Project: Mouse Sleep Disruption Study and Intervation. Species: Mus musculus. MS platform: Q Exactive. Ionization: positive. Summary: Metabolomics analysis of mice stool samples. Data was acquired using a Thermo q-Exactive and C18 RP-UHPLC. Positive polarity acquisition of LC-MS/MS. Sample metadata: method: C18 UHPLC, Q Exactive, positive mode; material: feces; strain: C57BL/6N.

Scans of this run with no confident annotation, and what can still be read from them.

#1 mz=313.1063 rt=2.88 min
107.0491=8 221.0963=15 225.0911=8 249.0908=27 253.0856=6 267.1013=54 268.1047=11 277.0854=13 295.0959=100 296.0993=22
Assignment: C18H17O5+; most likely C18H16O5 as [M+H]+. No structure assigned.
Peaks: 295.0959 C18H15O4+ loss of H2O; 277.0854 C18H13O3+ loss of 2 H2O; 267.1013 C17H15O3+ loss of CH2O2; 253.0856 C16H13O3+ loss of C2H4O2; 249.0908 C17H13O2+ loss of CH2O2 + H2O; 225.0911 C15H13O2+ loss of C3H4O3; 221.0963 C16H13O+ loss of C2H4O4; 107.0491 C7H7O+

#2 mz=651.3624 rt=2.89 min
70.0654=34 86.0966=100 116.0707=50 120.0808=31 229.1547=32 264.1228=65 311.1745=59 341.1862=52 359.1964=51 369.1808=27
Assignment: Best ion formula, uncertain: C32H51N4O10+.
Peaks: 369.1808 C21H25N2O4+; 359.1964 C20H27N2O4+; 341.1862 C20H25N2O3+; 311.1745 C19H23N2O2+; 264.1228 C14H18NO4+; 229.1547 C11H21N2O3+; 120.0808 C8H10N+; 116.0707 C5H10NO2+; 86.0966 C5H12N+; 70.0654 C4H8N+

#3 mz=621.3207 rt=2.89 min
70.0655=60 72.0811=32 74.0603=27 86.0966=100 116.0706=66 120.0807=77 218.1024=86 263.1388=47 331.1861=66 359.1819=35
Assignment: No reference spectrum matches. Formula: undetermined. Small ions: 120.0807 C8H10N+, 116.0706 C5H10NO2+, 86.0966 C5H12N+, 74.0603 C3H8NO+, 72.0811 C4H10N+, 70.0655 C4H8N+. Often a marker: 120.0807 (phenylalanine immonium), 86.0966 (leucine or isoleucine immonium), 70.0655 (proline immonium); isomers are possible.

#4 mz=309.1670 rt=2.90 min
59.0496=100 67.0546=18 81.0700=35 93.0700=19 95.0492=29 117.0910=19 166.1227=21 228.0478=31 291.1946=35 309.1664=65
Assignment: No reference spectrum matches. Formula: undetermined. Small ions: 93.0700 C7H9+, 81.0700 C6H9+, 67.0546 C5H7+, 59.0496 C3H7O+.

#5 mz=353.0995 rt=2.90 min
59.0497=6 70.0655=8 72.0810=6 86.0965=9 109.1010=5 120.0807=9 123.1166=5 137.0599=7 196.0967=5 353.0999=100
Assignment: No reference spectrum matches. Formula: undetermined. Small ions: 123.1166 C9H15+, 120.0807 C8H10N+, 109.1010 C8H13+, 86.0965 C5H12N+, 72.0810 C4H10N+, 70.0655 C4H8N+, 59.0497 C3H7O+. Often a marker: 120.0807 (phenylalanine immonium), 86.0965 (leucine or isoleucine immonium), 70.0655 (proline immonium); isomers are possible.

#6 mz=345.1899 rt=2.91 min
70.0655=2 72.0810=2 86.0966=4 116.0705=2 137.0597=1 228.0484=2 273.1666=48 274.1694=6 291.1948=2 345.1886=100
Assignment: C15H30NaO7+; most likely C15H30O7 as [M+Na]+. No structure assigned.
Peaks: 345.1886 C15H30NaO7+ precursor; 273.1666 C12H26NaO5+ loss of C3H4O2
Possible structures for C15H30O7 [M+Na]+ (probability): 48% CCCCOCCOCCOCCOCCOCCC(=O)O; 8% CC(O)COC(C)COC(C)COC(C)COCCC(=O)O; 44% none of these

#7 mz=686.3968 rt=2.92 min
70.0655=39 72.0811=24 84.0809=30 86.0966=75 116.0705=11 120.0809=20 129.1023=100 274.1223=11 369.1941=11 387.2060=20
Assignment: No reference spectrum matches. Formula: undetermined. Small ions: 120.0809 C8H10N+, 116.0705 C5H10NO2+, 86.0966 C5H12N+, 84.0809 C5H10N+, 72.0811 C4H10N+, 70.0655 C4H8N+. Often a marker: 120.0809 (phenylalanine immonium), 86.0966 (leucine or isoleucine immonium), 84.0809 (lysine or pipecolate immonium); isomers are possible.

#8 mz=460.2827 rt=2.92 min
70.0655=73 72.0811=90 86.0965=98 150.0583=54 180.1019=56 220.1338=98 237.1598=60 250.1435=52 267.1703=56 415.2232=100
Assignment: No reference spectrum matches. Formula: undetermined. Losses from the precursor: C2H7N to 415.2232. Small ions: 86.0965 C5H12N+, 72.0811 C4H10N+, 70.0655 C4H8N+. Often a marker: 86.0965 (leucine or isoleucine immonium), 70.0655 (proline immonium); isomers are possible.

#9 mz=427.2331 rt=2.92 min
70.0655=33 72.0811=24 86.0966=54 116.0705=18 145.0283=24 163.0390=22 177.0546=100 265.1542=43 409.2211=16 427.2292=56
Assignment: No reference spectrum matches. Formula candidates: C23H31N4O4+ 0.50. If right, neutral C23H30N4O4, [M+H]+. Under C23H31N4O4+: fragments: 409.2211 C23H29N4O3+, 265.1542 C14H21N2O3+, 177.0546 C10H9O3+, 163.0390 C9H7O3+, 145.0283 C9H5O2+, 116.0705 C5H10NO2+, 86.0966 C5H12N+, 72.0811 C4H10N+, 70.0655 C4H8N+. Losses from the precursor: H2O to 409.2211.

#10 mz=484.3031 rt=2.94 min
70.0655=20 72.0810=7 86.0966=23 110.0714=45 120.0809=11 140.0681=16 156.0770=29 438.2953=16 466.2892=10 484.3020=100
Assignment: Best ion formula, uncertain: C24H42N3O7+. This scan alone may not settle the call.
Peaks: 484.3020 C24H42N3O7+ precursor; 466.2892 C24H40N3O6+ loss of H2O; 438.2953 C23H40N3O5+ loss of CH2O2; 156.0770 C6H10N3O2+; 120.0809 C8H10N+; 110.0714 C5H8N3+; 86.0966 C5H12N+; 72.0810 C4H10N+; 70.0655 C4H8N+

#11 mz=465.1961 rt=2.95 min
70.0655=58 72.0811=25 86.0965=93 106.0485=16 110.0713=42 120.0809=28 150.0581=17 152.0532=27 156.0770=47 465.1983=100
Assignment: Best ion formula, uncertain: C21H29N4O8+. The call may need more than this one scan.
Peaks: 465.1983 C21H29N4O8+ precursor; 156.0770 C6H10N3O2+; 120.0809 C8H10N+; 110.0713 C5H8N3+; 86.0965 C5H12N+; 72.0811 C4H10N+; 70.0655 C4H8N+

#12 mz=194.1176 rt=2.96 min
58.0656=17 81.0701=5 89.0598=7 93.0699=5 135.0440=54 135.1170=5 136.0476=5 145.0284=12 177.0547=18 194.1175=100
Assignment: Best ion formula, uncertain: C11H16NO2+.
Peaks: 194.1175 C11H16NO2+ precursor; 135.1170 C10H15+ loss of CHNO2; 135.0440 C8H7O2+ loss of C3H9N; 93.0699 C7H9+; 81.0701 C6H9+; 58.0656 C3H8N+
Possible structures for C11H16NO2 [M]+ (probability): 16% (4-carboxyphenyl)methyl-trimethylazanium, C[N+](C)(C)Cc1ccc(C(=O)O)cc1; 84% none of these

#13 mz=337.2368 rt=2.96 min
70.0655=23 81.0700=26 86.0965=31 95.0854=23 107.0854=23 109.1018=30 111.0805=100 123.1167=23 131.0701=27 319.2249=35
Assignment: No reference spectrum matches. Formula: undetermined. Losses from the precursor: H2O to 319.2249. Small ions: 123.1167 C9H15+, 109.1018 C8H13+, 107.0854 C8H11+, 95.0854 C7H11+, 86.0965 C5H12N+, 81.0700 C6H9+, 70.0655 C4H8N+. Often a marker: 86.0965 (leucine or isoleucine immonium), 70.0655 (proline immonium); isomers are possible.

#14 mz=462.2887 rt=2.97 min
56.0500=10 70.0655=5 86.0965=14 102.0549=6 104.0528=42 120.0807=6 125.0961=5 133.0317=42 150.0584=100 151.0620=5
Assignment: Best ion formula, uncertain: C23H44NO6S+.
Peaks: 150.0584 C5H12NO2S+; 133.0317 C5H9O2S+; 125.0961 C8H13O+; 120.0807 C8H10N+; 104.0528 C4H10NS+; 102.0549 C4H8NO2+; 86.0965 C5H12N+; 70.0655 C4H8N+; 56.0500 C3H6N+

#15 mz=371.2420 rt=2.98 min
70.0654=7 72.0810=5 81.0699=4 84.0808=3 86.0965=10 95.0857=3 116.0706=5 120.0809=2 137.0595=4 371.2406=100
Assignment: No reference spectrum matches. Formula candidates: C21H31N4O2+ 0.45. Small ions: 120.0809 C8H10N+, 116.0706 C5H10NO2+, 95.0857 C7H11+, 86.0965 C5H12N+, 84.0808 C5H10N+, 81.0699 C6H9+, 72.0810 C4H10N+, 70.0654 C4H8N+. Often a marker: 120.0809 (phenylalanine immonium), 86.0965 (leucine or isoleucine immonium), 84.0808 (lysine or pipecolate immonium); isomers are possible.

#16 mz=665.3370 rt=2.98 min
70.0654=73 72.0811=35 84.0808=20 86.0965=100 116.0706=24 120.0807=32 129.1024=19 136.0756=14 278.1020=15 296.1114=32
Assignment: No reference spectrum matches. Formula: undetermined. Small ions: 120.0807 C8H10N+, 116.0706 C5H10NO2+, 86.0965 C5H12N+, 84.0808 C5H10N+, 72.0811 C4H10N+, 70.0654 C4H8N+. Often a marker: 120.0807 (phenylalanine immonium), 86.0965 (leucine or isoleucine immonium), 84.0808 (lysine or pipecolate immonium); isomers are possible.

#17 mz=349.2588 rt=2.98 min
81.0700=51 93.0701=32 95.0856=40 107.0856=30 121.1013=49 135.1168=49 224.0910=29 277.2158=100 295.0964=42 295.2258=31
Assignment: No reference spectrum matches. Formula candidates: C19H33N4O2+ 0.12. Losses from the precursor: 3 H2O to 295.2258. Small ions: 135.1168 C10H15+, 121.1013 C9H13+, 107.0856 C8H11+, 95.0856 C7H11+, 93.0701 C7H9+, 81.0700 C6H9+.

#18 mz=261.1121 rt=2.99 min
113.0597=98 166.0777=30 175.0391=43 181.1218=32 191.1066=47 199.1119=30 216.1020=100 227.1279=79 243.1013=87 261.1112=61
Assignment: C15H17O4+; most likely C15H16O4 as [M+H]+. No structure assigned.
Peaks: 261.1112 C15H17O4+ precursor; 243.1013 C15H15O3+ loss of H2O; 199.1119 C14H15O+ loss of CH2O3; 191.1066 C12H15O2+ loss of C3H2O2; 175.0391 C10H7O3+ loss of C5H10O; 166.0777 C13H10+•; 113.0597 C6H9O2+

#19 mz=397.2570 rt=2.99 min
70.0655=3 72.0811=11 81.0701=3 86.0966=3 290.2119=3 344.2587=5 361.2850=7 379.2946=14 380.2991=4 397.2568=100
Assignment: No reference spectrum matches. Formula: undetermined. Small ions: 86.0966 C5H12N+, 81.0701 C6H9+, 72.0811 C4H10N+, 70.0655 C4H8N+. Often a marker: 86.0966 (leucine or isoleucine immonium), 70.0655 (proline immonium); isomers are possible.

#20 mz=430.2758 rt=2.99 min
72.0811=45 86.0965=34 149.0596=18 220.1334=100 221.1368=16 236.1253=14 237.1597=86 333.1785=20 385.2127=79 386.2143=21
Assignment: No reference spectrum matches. Formula: undetermined. Small ions: 86.0965 C5H12N+, 72.0811 C4H10N+. Often a marker: 86.0965 (leucine or isoleucine immonium); isomers are possible.

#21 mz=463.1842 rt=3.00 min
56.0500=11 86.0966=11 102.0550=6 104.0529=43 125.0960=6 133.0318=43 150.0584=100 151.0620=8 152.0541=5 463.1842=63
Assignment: Best ion formula, uncertain: C24H28N2NaO6+. Some main peaks are unassigned, so the spectrum may be mixed.

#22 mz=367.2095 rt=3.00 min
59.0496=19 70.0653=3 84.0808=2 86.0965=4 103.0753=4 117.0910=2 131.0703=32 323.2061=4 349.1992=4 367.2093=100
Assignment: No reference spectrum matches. Formula: undetermined. Losses from the precursor: H2O to 349.1992. Small ions: 86.0965 C5H12N+, 84.0808 C5H10N+, 70.0653 C4H8N+, 59.0496 C3H7O+.

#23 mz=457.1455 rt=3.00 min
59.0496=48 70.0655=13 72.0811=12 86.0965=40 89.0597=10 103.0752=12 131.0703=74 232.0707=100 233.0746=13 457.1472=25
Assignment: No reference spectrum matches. Formula: undetermined. Small ions: 89.0597 C4H9O2+, 86.0965 C5H12N+, 72.0811 C4H10N+, 70.0655 C4H8N+, 59.0496 C3H7O+. Often a marker: 86.0965 (leucine or isoleucine immonium); isomers are possible.

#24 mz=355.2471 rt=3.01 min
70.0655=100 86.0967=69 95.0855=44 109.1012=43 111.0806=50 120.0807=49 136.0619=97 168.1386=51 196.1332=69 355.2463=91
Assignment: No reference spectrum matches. Formula: undetermined. Small ions: 120.0807 C8H10N+, 109.1012 C8H13+, 95.0855 C7H11+, 86.0967 C5H12N+, 70.0655 C4H8N+. Often a marker: 120.0807 (phenylalanine immonium), 86.0967 (leucine or isoleucine immonium), 70.0655 (proline immonium); isomers are possible.

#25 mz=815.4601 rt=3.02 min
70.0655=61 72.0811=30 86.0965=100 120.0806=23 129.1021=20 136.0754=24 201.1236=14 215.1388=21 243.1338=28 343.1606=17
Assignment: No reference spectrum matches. Formula: undetermined. Small ions: 120.0806 C8H10N+, 86.0965 C5H12N+, 72.0811 C4H10N+, 70.0655 C4H8N+. Often a marker: 120.0806 (phenylalanine immonium), 86.0965 (leucine or isoleucine immonium), 70.0655 (proline immonium); isomers are possible.

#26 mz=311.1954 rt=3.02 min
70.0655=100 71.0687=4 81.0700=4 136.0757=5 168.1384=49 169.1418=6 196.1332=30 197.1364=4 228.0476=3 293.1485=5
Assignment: C16H27N2O4+; most likely C16H26N2O4 as [M+H]+. No structure assigned. This scan alone may not settle the call.
Peaks: 196.1332 C11H18NO2+; 168.1384 C10H18NO+; 136.0757 C8H10NO+; 81.0700 C6H9+; 70.0655 C4H8N+
Possible structures for C16H26N2O4 [M+H]+ (probability): 13% CCCCCC(=O)N1CCCC1C(=O)N1CCCC1C(=O)O (in silico); 87% none of these

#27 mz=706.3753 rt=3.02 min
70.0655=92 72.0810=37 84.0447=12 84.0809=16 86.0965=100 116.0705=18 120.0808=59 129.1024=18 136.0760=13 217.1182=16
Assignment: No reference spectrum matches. Formula: undetermined. Small ions: 120.0808 C8H10N+, 116.0705 C5H10NO2+, 86.0965 C5H12N+, 84.0809 C5H10N+, 84.0447 C4H6NO+, 72.0810 C4H10N+, 70.0655 C4H8N+. Often a marker: 120.0808 (phenylalanine immonium), 86.0965 (leucine or isoleucine immonium), 84.0809 (lysine or pipecolate immonium); isomers are possible.

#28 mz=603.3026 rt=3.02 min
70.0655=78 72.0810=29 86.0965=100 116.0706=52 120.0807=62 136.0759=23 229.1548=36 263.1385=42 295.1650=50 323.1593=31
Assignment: C30H43N4O9+; most likely C30H42N4O9 as [M+H]+. No structure assigned. Class: Carboxylic acids and derivatives. This scan alone may not settle the call.
Peaks: 323.1593 C16H23N2O5+; 295.1650 C15H23N2O4+; 263.1385 C14H19N2O3+; 229.1548 C11H21N2O3+; 136.0759 C8H10NO+; 120.0807 C8H10N+; 116.0706 C5H10NO2+; 86.0965 C5H12N+; 72.0810 C4H10N+; 70.0655 C4H8N+

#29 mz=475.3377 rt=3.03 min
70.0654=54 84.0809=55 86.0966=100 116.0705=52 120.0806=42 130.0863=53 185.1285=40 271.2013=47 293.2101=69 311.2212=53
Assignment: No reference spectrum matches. Formula candidates: C24H47N2O7+ 0.19. Small ions: 120.0806 C8H10N+, 116.0705 C5H10NO2+, 86.0966 C5H12N+, 84.0809 C5H10N+, 70.0654 C4H8N+. Often a marker: 120.0806 (phenylalanine immonium), 86.0966 (leucine or isoleucine immonium), 84.0809 (lysine or pipecolate immonium); isomers are possible.

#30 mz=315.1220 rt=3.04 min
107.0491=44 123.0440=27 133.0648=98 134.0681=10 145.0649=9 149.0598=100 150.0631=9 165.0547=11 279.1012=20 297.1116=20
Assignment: Tentatively 6-Hydroxyenterolactone, O=C1OCC(Cc2cccc(O)c2)C1Cc1cc(O)ccc1O or a related isomer (C18H18O5, [M+H]+).
Peaks: 297.1116 C18H17O4+ loss of H2O; 279.1012 C18H15O3+ loss of 2 H2O; 165.0547 C9H9O3+; 149.0598 C9H9O2+; 145.0649 C10H9O+; 133.0648 C9H9O+; 123.0440 C7H7O2+; 107.0491 C7H7O+
Possible structures for C18H18O5 [M+H]+ (probability): 26% 5-Hydroxyenterolactone, O=C1OCC(Cc2cccc(O)c2)C1Cc1cc(O)cc(O)c1; 10% 4'-Hydroxyenterolactone, O=C1OCC(Cc2ccc(O)c(O)c2)C1Cc1cccc(O)c1; 8% 4-Hydroxyenterolactone, O=C1OCC(Cc2cccc(O)c2)C1Cc1ccc(O)c(O)c1; 4% 6'-Hydroxyenterolactone, O=C1OCC(Cc2cc(O)ccc2O)C1Cc1cccc(O)c1; 4% 6-Hydroxyenterolactone, O=C1OCC(Cc2cccc(O)c2)C1Cc1cc(O)ccc1O; 48% none of these

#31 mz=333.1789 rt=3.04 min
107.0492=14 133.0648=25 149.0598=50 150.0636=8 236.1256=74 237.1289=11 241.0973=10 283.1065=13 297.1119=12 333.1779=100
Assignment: C16H26N2NaO4+; most likely C16H26N2O4 as [M+Na]+. No structure assigned.
Peaks: 333.1779 C16H26N2NaO4+ precursor; 236.1256 C11H19NNaO3+ loss of C5H7NO; 149.0598 C9H9O2+; 133.0648 C9H9O+; 107.0492 C7H7O+

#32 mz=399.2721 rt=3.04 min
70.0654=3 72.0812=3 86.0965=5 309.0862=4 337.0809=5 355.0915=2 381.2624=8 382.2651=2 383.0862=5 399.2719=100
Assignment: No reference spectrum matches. Formula: undetermined. Losses from the precursor: H2O to 381.2624. Small ions: 86.0965 C5H12N+, 72.0812 C4H10N+, 70.0654 C4H8N+. Often a marker: 86.0965 (leucine or isoleucine immonium), 70.0654 (proline immonium); isomers are possible.

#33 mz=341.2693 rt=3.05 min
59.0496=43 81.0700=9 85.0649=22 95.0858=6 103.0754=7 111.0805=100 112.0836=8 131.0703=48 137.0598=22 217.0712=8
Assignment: C20H37O4+; most likely C20H36O4 as [M+H]+. No structure assigned. This scan alone may not settle the call.
Peaks: 137.0598 C8H9O2+; 131.0703 C6H11O3+; 111.0805 C7H11O+; 103.0754 C5H11O2+; 95.0858 C7H11+; 85.0649 C5H9O+; 81.0700 C6H9+; 59.0496 C3H7O+

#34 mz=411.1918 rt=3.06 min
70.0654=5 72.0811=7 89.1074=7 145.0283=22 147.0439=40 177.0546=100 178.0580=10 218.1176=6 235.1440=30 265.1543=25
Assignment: Likely COc1cc(C=CC(=O)NCCCCNC(=O)C=Cc2ccc(O)cc2)ccc1O (C23H26N2O5, [M+H]+).
Peaks: 265.1543 C14H21N2O3+; 235.1440 C13H19N2O2+; 218.1176 C13H16NO2+; 177.0546 C10H9O3+ feruloyl acylium; 147.0439 C9H7O2+ coumaroyl acylium; 145.0283 C9H5O2+; 89.1074 C4H13N2+; 72.0811 C4H10N+; 70.0654 C4H8N+
Possible structures for C23H26N2O5 [M+H]+ (probability): 71% COc1cc(C=CC(=O)NCCCCNC(=O)C=Cc2ccc(O)cc2)ccc1O; 4% Coumaroyl feruloylputrescine, COc1cc(C=CC(=O)N(CCCCN)C(=O)C=Cc2ccc(O)cc2)ccc1O; 25% none of these
